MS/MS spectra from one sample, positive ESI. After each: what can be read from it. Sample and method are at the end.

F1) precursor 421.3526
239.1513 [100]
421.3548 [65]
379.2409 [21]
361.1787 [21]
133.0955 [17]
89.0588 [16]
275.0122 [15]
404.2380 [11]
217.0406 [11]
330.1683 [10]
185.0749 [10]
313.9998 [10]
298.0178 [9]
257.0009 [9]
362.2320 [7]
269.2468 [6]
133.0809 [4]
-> Tentative composition C23H49O6+. This scan alone may not settle the call. Retention time: 2.2 min.

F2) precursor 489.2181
377.0912 [100] = C15H23O7P2+
433.1542 [74] = C19H31O7P2+ (loss of C4H8)
489.2168 [59] = C23H39O7P2+ precursor
321.0286 [45] = C11H15O7P2+
147.0205 [15] = C5H8O3P+
-> Tentative composition C23H39O7P2+. Another ion of the same compound would help confirm this. Retention time: 2.2 min.

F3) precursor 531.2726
531.2736 [100] = C33H39O6+ precursor
119.0866 [48] = C9H11+
133.0658 [8] = C9H9O+
397.2024 [6] = C24H29O5+
411.1808 [5] = C24H27O6+
307.1186 [4] = C16H19O6+
263.1293 [3] = C15H19O4+
235.1485 [2] = C18H19+
-> Tentative composition C33H39O6+. Another ion of the same compound would help confirm this. Retention time: 2.1 min.

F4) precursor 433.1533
433.1548 [100] = C24H27NaO4P+ precursor
377.0920 [44] = C20H19NaO4P+ (loss of C4H8)
321.0307 [19] = C16H11NaO4P+
335.1783 [13]
223.0525 [10]
279.1165 [8]
271.2075 [7]
215.1429 [5] = C15H19O+
147.0211 [5]
244.9976 [5] = C10H7NaO4P+
147.1186 [4]
159.0805 [3] = C11H11O+
416.2189 [3]
241.0636 [2]
205.0424 [2]
175.0172 [2]
-> Tentative composition C24H27NaO4P+. Another ion of the same compound would help confirm this. Retention time: 2.2 min.

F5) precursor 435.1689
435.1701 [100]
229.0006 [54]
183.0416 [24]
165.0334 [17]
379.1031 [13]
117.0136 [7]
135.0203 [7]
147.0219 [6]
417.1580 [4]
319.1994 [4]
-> Tentative composition C19H33O7P2+. This scan alone may not settle the call. Retention time: 2.0 min.

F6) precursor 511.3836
184.0731 [100] = C5H15NO4P+
493.3475 [46]
185.0759 [27]
104.1073 [21] = C5H14NO+
328.2926 [6]
124.9998 [6] = C2H6O4P+
105.1112 [5]
86.0972 [4] = C5H12N+
-> Ion C25H56N2O6P+, likely [M+NH4]+ of C25H52NO6P; structure open. Likely class: Glycerophospholipids. Retention time: 2.0 min.

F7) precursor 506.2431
377.0919 [100] = C15H23O7P2+
433.1542 [79] = C19H31O7P2+ (loss of C4H11N)
489.2170 [73] = C23H39O7P2+ (loss of NH3)
321.0293 [38] = C11H15O7P2+
506.2433 [17] = C23H42NO7P2+ precursor
147.0203 [9] = C5H8O3P+
335.1774 [7]
-> Ion C23H42NO7P2+, likely [M+NH4]+ of C23H38O7P2; structure open. Retention time: 2.2 min.
Candidates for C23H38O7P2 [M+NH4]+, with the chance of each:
- CC(C)(C)c1cc(C(C)(C)C)c(OP2OCC3(CO2)COP(=O)(O)OC3)c(C(C)(C)C)c1 (in silico), p=18%
- something else, p=82%

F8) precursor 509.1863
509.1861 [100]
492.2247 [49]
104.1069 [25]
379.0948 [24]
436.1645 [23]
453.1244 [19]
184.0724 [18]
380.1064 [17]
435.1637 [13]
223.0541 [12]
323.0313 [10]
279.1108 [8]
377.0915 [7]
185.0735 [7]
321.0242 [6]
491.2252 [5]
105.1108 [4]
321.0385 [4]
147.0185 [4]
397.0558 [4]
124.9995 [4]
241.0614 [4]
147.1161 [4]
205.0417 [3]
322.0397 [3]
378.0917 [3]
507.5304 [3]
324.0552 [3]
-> Precursor loses C4H8 to 453.1244. By mass alone: 104.1069 C5H14NO+. Often a marker: 104.1069 (choline); isomers are possible. No formula scored well. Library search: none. Retention time: 2.2 min.

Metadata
Organism or sample type: Homo sapiens
This injection: method: positive mode; time: 3 months; clinical group: no significant arthralgia, stayed on therapy; material: serum; treatment: aromatase inhibitor therapy
Data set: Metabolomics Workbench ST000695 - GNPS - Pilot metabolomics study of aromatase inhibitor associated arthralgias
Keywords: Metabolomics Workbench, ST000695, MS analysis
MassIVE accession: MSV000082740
